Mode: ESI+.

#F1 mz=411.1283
147.0444 100 "C9H7O2+" / 177.0548 32 "C10H9O3+" / 145.0283 17 "C9H5O2+" / 119.0494 13 "C8H7O+" / 148.0479 5 / 203.0352 4 / 127.0396 4 / 178.0552 3 / 287.0975 3 / 149.0595 3
What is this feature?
Best ion formula, uncertain: C19H23O10+. Retention time: 257 s.

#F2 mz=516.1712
250.1070 100 "C13H16NO4+" / 121.0641 40 "C8H9O+" / 222.1122 37 "C12H16NO3+" / 130.0508 30 / 268.1180 27 "C13H18NO5+" / 251.1102 20 / 138.0908 12 "C8H12NO+" / 354.1194 8 "C16H20NO8+" / 147.0457 7 / 223.1162 6
Best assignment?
Best ion formula, uncertain: C22H30NO13+. Retention time: 100 s.

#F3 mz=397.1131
177.0543 100 "C10H9O3+" / 219.0647 14 "C12H11O4+" / 145.0278 12 "C9H5O2+" / 201.0540 9 "C12H9O3+" / 178.0572 7 / 147.0441 3 / 243.0661 3 / 149.0613 2 / 237.0743 2
Identity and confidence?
Best ion formula, uncertain: C18H21O10+. Class: Cinnamic acids and derivatives. Retention time: 229 s.

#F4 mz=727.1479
229.0312 100 "C7H10NaO7+" / 375.0692 86 / 147.0441 22 "C9H7O2+" / 376.0711 16 / 169.0253 15 "C9H6NaO2+" / 230.0336 8 / 148.0485 5 / 303.0856 5 "C16H15O6+" / 211.0208 5 "C7H8NaO6+" / 377.0763 3
Which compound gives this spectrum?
Best ion formula, uncertain: C32H32NaO18+. Retention time: 252 s.

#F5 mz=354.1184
121.0648 100 "C8H9O+" / 130.0498 45 "C5H8NO3+" / 250.1069 25 "C13H16NO4+" / 222.1121 21 "C12H16NO3+" / 138.0915 14 "C8H12NO+" / 122.0678 10 / 268.1178 5 "C13H18NO5+" / 85.0289 4 / 131.0523 3 / 251.1115 3
What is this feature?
Best ion formula, uncertain: C16H20NO8+. Retention time: 179 s.

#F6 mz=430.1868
144.1017 100 / 177.0544 26 "C10H9O3+" / 430.1869 13 "C23H28NO7+ precursor" / 145.0269 10 / 145.1040 7 / 178.0575 3 / 149.0589 2
What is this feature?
Best ion formula, uncertain: C23H28NO7+. This ion alone may not settle the call. Retention time: 261 s.

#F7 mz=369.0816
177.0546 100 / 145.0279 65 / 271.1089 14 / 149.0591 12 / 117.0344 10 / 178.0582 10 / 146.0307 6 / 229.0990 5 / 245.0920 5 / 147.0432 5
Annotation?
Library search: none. Ranked ion formulas (unconfirmed): C13H19N2NaO7P+ (score 0.17, explains 83%). Retention time: 181 s.

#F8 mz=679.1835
365.1208 100 "C16H22NaO8+" / 366.1233 15 / 337.0519 14 "C13H14NaO9+" / 339.1068 6 "C16H19O8+" / 177.0526 5 "C8H10NaO3+" / 337.1093 4 / 622.0242 3 / 367.1295 2 / 185.0415 2
Identity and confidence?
Best ion formula, uncertain: C29H36NaO17+. Retention time: 112 s.

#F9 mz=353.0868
147.0438 100 "C9H7O2+" / 119.0491 13 "C8H7O+" / 148.0475 10 / 165.0544 8 "C9H9O3+"
What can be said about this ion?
Best ion formula, uncertain: C16H17O9+. Retention time: 250 s.

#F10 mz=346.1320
195.1006 100 "C11H15O3+" / 181.0861 85 "C10H13O3+" / 225.1112 41 "C12H17O4+" / 180.0791 20 / 127.0386 17 "C6H7O3+" / 164.0831 12 "C10H12O2+•" / 103.0396 9 "C4H7O3+" / 196.1035 9 / 182.0890 7 / 99.0439 7 "C5H7O2+"
Best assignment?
Best ion formula, uncertain: C15H24NO6S+. Retention time: 166 s.

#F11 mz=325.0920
105.0340 100 "C7H5O+" / 163.0391 28 "C9H7O3+" / 205.0486 15 "C11H9O4+" / 106.0351 10 / 177.0525 8 / 149.0611 6 / 95.0504 6 / 221.0823 5
Identity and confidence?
Best ion formula, uncertain: C15H17O8+. Retention time: 232 s.

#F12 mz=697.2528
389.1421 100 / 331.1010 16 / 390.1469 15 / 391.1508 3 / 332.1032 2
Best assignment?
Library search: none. No formula scored well. Retention time: 73 s.

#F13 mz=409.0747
177.0546 100 "C10H9O3+ feruloyl acylium" / 233.0262 43 "C6H10NaO8+" / 145.0284 43 "C9H5O2+" / 199.0359 26 "C10H8NaO3+" / 178.0594 10 / 149.0587 9 "C9H9O2+ from *C=Cc1ccc(O)c(OC)c1" / 117.0350 6 / 409.0765 5 "C16H18NaO11+ precursor" / 146.0318 4 / 200.0381 4
Identity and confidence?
[M+Na]+ of C16H18O11, probably O-Feruloylgalactaric acid, COc1cc(C=CC(=O)OC(C(=O)O)C(O)C(O)C(O)C(=O)O)ccc1O. Class: Organooxygen compounds. Retention time: 158 s.
Possible structures for C16H18O11 [M+Na]+ (probability): 0.85 O-Feruloylgalactaric acid, COc1cc(C=CC(=O)OC(C(=O)O)C(O)C(O)C(O)C(=O)O)ccc1O; 0.15 none of these

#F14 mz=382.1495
121.0648 100 "C8H9O+" / 130.0499 53 "C5H8NO3+" / 250.1072 30 "C13H16NO4+" / 158.0808 23 "C7H12NO3+" / 222.1117 19 "C12H16NO3+" / 278.1391 14 "C15H20NO4+" / 138.0911 10 "C8H12NO+" / 122.0675 8 / 85.0290 4 "C4H5O2+" / 251.1107 4
Annotation?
Best ion formula, uncertain: C18H24NO8+. Retention time: 246 s.

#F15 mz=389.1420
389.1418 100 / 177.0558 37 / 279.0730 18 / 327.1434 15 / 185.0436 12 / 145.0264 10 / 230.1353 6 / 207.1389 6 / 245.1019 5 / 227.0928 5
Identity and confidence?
The ion is C15H26NaO10+. This scan alone may not settle the call. Retention time: 72 s.

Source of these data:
Source given for the study: food metagenome
Mass spectrometer: maXis
Method: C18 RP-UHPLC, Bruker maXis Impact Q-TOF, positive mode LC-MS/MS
Material: food and beverage
Extract: ethanol
Study: Global Foodomics dataset 3500
